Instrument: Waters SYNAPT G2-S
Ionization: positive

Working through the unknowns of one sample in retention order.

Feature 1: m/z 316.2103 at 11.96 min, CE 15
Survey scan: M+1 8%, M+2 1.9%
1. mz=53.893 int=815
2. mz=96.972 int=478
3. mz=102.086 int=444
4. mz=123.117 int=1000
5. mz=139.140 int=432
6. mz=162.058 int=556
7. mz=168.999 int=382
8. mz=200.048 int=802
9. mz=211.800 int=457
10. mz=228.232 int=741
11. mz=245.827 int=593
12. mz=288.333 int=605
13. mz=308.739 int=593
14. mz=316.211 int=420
Tentative composition C16H30NO5+. This spectrum alone may not be enough to confirm it. Some main peaks are unassigned, so the spectrum may be mixed.

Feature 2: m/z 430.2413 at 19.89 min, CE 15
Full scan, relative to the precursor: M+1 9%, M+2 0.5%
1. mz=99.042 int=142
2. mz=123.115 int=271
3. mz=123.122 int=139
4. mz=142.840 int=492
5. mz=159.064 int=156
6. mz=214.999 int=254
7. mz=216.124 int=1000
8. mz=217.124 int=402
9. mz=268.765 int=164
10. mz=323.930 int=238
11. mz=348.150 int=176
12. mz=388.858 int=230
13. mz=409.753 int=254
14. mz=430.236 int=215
The ion is C21H36NO8+. This scan alone may not settle the call. Some main peaks are unassigned, so the spectrum may be mixed.

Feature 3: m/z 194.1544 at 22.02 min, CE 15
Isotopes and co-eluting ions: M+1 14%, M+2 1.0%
1. mz=57.905 int=342
2. mz=89.965 int=415
3. mz=91.052 int=285 [C7H7+ (loss of C5H13NO)]
4. mz=93.070 int=333 [C7H9+ (loss of C5H11NO)]
5. mz=96.043 int=358 [C5H6NO+ (loss of C7H14)]
6. mz=120.083 int=260
7. mz=136.114 int=244
8. mz=137.084 int=715
9. mz=138.087 int=300
10. mz=148.879 int=333
11. mz=164.106 int=1000 [C10H14NO+ (loss of C2H6)]
12. mz=165.054 int=228
13. mz=166.163 int=285
14. mz=194.153 int=691 [C12H20NO+ precursor]
Tentative composition C12H20NO+.

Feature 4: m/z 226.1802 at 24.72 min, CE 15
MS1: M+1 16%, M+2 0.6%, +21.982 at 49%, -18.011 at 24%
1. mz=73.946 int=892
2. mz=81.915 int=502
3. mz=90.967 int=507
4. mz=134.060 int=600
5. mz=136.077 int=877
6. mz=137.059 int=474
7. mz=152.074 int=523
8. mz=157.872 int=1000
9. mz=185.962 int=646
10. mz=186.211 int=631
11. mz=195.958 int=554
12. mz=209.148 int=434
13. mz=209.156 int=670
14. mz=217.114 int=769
Tentative composition C13H24NO2+. Some main peaks are unassigned, so the spectrum may be mixed.

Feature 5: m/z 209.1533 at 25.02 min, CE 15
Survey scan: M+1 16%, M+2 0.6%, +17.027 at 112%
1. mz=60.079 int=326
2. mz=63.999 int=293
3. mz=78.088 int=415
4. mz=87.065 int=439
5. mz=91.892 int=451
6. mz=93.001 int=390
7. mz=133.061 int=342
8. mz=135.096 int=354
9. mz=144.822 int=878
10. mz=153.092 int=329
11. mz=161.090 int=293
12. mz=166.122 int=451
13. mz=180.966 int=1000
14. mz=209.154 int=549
Precursor loses C4H8 to 153.092. By mass alone: 60.079 C3H10N+. No formula scored well. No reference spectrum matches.

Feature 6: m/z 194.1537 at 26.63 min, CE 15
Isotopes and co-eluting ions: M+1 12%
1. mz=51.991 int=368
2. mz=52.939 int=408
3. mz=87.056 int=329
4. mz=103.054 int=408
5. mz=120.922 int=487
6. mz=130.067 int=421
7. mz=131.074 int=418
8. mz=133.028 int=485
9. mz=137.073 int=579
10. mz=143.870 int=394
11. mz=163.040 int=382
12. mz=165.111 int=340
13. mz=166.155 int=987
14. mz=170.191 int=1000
Tentative composition C12H20NO+. This scan alone may not settle the call. Some main peaks are unassigned, so the spectrum may be mixed.

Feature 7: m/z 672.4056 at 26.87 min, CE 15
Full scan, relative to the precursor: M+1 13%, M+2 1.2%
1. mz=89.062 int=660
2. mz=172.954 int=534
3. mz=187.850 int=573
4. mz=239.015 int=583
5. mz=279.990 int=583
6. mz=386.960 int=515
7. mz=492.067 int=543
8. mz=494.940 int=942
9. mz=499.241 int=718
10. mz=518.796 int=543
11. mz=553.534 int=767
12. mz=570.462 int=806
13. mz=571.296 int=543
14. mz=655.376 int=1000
Reads as multiply charged ion. This ion alone may not settle the call.

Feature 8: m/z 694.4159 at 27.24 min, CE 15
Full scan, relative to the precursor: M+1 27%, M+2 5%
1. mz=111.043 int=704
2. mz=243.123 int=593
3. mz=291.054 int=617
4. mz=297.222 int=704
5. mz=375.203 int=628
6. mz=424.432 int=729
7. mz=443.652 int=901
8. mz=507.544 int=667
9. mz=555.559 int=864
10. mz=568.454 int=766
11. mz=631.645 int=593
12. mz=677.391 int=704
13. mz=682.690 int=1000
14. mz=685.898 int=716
Reads as multiply charged ion. This ion alone may not settle the call.

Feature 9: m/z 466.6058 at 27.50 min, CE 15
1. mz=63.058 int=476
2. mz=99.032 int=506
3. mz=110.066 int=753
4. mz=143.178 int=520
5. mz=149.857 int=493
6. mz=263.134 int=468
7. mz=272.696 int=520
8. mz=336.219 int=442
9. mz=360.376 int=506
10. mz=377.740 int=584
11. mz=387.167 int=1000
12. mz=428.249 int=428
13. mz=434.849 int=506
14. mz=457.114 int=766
Reads as multiply charged ion. This ion alone may not settle the call. The spectrum may be mixed.

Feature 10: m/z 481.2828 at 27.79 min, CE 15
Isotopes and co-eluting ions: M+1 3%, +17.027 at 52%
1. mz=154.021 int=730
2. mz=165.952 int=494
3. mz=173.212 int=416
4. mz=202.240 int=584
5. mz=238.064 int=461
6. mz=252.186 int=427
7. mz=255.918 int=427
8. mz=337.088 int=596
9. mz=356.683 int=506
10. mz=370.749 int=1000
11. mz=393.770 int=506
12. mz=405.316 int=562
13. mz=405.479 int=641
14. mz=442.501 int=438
Reads as multiply charged ion. This ion alone may not settle the call.

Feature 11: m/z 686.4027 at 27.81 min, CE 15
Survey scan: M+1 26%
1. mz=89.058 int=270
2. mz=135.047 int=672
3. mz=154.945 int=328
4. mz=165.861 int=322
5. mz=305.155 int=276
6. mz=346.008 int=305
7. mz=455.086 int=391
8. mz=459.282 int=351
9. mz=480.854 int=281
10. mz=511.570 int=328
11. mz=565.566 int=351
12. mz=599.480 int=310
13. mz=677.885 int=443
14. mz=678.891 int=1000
Reads as multiply charged ion. This ion alone may not settle the call.

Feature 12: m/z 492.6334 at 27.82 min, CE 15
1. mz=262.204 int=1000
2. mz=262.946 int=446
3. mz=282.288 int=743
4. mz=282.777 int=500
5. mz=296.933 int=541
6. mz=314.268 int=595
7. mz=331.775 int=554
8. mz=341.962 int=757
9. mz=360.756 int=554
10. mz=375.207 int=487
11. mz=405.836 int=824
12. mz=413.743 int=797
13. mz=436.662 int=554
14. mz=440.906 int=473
Reads as multiply charged ion. This ion alone may not settle the call. The spectrum may be mixed.

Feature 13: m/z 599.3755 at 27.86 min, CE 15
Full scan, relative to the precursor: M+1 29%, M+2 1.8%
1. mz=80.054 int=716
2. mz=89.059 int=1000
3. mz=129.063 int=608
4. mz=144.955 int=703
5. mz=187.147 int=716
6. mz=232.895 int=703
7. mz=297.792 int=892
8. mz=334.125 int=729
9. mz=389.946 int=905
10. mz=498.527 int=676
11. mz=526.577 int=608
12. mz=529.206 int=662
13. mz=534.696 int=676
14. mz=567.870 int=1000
Reads as multiply charged ion. This ion alone may not settle the call.

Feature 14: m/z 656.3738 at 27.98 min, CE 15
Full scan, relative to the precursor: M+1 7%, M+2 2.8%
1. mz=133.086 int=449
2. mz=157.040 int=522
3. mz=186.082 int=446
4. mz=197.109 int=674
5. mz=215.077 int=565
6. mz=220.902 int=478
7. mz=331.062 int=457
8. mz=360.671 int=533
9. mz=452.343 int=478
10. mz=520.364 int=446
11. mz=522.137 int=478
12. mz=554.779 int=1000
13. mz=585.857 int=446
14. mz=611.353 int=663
Precursor loses CH3NO to 611.353. No formula scored well. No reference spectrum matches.

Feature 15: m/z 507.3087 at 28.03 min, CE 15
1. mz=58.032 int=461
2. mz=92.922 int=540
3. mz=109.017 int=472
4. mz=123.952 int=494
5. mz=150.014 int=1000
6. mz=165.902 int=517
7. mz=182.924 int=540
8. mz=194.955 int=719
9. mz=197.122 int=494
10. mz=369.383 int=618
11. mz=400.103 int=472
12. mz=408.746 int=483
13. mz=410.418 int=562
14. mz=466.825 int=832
Reads as multiply charged ion. This ion alone may not settle the call. The spectrum may be mixed.

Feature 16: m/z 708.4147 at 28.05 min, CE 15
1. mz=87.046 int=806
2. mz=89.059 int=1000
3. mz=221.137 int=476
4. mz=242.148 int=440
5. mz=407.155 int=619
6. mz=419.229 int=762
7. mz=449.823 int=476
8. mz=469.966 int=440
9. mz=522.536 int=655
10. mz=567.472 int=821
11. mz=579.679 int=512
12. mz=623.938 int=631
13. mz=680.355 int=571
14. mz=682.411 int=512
By mass alone: 89.059 C4H9O2+. Possible markers: 89.059 (polyethylene glycol unit). No formula scored well. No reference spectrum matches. The spectrum may be mixed.

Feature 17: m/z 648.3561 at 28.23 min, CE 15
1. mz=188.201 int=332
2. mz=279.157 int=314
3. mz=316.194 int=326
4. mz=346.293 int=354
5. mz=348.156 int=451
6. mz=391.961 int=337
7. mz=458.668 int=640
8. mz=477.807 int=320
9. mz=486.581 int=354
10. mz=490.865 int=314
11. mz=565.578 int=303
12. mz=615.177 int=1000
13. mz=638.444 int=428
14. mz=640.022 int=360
Reads as multiply charged ion. This ion alone may not settle the call. The spectrum may be mixed.

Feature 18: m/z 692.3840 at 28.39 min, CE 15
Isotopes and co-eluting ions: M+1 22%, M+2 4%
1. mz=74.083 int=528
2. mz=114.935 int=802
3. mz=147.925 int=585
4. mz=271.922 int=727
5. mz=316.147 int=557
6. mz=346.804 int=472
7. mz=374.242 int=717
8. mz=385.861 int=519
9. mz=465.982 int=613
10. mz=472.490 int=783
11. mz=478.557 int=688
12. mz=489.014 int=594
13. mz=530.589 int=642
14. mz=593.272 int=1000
Reads as multiply charged ion. This ion alone may not settle the call.

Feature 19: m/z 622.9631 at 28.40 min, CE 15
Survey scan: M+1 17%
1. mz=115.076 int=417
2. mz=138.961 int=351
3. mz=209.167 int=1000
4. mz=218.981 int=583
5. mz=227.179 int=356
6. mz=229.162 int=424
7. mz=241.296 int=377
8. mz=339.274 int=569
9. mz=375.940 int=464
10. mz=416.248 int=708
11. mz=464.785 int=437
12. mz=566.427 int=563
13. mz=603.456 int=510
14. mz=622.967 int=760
Reads as multiply charged ion. This ion alone may not settle the call.

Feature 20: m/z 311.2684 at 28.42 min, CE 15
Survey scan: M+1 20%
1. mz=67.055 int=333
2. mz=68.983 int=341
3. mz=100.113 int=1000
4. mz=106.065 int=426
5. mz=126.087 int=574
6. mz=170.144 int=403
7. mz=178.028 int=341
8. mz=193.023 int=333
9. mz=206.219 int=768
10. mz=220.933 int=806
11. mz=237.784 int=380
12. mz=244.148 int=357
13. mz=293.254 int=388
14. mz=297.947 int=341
By mass alone: 100.113 C6H14N+, 67.055 C5H7+. No formula scored well. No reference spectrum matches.

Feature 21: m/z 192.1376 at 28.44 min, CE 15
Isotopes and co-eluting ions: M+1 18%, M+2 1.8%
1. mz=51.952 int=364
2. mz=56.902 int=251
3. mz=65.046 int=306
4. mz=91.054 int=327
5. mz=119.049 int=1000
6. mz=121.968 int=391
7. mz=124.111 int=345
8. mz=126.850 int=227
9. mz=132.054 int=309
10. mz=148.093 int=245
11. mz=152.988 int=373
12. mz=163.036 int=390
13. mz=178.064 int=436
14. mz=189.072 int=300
Tentative composition C12H18NO+. Some main peaks are unassigned, so the spectrum may be mixed.

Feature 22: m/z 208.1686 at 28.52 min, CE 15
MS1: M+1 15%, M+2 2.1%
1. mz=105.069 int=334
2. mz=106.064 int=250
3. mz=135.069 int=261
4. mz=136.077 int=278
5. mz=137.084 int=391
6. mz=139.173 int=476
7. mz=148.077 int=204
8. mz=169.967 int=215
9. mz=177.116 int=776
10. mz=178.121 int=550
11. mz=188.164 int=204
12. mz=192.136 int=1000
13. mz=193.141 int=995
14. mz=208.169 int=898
Precursor loses HF to 188.164. No formula scored well. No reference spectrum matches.

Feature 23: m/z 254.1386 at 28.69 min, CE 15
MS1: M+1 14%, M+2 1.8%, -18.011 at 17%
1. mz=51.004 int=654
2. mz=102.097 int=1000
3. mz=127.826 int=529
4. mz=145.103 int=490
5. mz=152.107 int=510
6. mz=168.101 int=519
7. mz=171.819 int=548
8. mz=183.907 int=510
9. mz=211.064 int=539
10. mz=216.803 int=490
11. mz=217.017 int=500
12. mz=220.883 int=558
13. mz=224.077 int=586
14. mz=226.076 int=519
No formula scored well. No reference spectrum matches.

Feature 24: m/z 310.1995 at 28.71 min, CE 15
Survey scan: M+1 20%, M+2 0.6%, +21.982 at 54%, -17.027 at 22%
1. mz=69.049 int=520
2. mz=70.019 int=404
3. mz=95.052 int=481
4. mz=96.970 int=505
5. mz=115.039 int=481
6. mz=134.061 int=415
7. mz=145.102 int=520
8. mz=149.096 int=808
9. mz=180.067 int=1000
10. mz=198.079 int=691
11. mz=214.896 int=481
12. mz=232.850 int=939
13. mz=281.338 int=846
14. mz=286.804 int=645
Tentative composition C17H28NO4+. This scan alone may not settle the call. Some main peaks are unassigned, so the spectrum may be mixed.

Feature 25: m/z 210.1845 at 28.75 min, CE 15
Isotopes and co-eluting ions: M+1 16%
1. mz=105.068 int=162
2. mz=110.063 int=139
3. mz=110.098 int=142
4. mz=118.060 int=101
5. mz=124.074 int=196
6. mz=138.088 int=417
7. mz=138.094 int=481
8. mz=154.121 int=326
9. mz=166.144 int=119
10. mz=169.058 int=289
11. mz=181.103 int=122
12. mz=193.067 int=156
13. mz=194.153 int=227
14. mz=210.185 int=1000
Precursor loses C4H8 to 154.121. By mass alone: 110.098 C7H12N+. No formula scored well. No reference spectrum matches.

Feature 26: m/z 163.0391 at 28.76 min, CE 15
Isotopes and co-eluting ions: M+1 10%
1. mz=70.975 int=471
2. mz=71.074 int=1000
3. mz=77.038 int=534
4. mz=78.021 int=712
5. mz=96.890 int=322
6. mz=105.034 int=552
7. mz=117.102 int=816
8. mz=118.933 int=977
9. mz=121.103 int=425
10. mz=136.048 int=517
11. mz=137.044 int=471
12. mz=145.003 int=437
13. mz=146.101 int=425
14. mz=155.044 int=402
Tentative composition C9H7O3+. This scan alone may not settle the call. Some main peaks are unassigned, so the spectrum may be mixed.

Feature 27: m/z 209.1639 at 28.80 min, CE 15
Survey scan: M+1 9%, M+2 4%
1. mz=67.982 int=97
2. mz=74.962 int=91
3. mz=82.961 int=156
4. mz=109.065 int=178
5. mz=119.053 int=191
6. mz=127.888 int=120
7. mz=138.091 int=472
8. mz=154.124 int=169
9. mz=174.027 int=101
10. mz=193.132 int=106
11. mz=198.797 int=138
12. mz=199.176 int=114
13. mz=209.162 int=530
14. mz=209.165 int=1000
By mass alone: 154.124 C9H16NO+. No formula scored well. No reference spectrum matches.

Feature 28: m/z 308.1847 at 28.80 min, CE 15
1. mz=109.102 int=127 [C8H13+ (loss of C9H13NO4)]
2. mz=128.060 int=115
3. mz=206.121 int=135
4. mz=216.104 int=88
5. mz=219.123 int=97
6. mz=232.131 int=90 [C14H18NO2+ (loss of C3H8O2)]
7. mz=246.149 int=295 [C15H20NO2+ (loss of C2H6O2)]
8. mz=248.165 int=77 [C15H22NO2+ (loss of C2H4O2)]
9. mz=262.180 int=1000 [C16H24NO2+ (loss of CH2O2)]
10. mz=263.187 int=81
11. mz=290.172 int=89 [C17H24NO3+ (loss of H2O)]
12. mz=294.896 int=86
13. mz=308.182 int=80 [C17H26NO4+ precursor]
14. mz=308.187 int=246 [C17H26NO4+ precursor]
Tentative composition C17H26NO4+.

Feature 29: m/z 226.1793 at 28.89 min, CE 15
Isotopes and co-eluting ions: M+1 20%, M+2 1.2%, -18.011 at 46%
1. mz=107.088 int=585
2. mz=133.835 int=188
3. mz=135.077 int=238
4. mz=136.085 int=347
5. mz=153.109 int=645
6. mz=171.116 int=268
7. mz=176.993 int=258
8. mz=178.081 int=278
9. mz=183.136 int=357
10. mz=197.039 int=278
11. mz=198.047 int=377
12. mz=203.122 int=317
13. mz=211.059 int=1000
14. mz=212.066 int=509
Tentative composition C13H24NO2+. This spectrum alone may not be enough to confirm it. Some main peaks are unassigned, so the spectrum may be mixed.
